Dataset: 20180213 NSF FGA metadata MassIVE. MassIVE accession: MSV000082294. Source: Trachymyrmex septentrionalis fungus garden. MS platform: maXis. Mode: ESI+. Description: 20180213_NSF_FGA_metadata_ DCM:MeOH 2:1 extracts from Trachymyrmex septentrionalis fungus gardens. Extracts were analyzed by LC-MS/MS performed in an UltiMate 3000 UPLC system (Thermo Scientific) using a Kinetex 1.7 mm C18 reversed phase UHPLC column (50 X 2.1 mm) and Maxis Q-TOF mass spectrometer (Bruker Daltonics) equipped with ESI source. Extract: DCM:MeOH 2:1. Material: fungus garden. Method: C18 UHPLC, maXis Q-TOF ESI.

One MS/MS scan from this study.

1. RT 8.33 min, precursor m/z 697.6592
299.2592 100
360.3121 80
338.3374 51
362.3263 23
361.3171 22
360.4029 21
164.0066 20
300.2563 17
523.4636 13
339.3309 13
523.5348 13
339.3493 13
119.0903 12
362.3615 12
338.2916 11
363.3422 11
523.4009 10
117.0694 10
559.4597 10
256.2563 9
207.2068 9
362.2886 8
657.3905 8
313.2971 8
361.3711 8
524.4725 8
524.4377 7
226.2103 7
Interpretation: The ion is C44H86N2NaO2+. Another ion of the same compound would help confirm this.
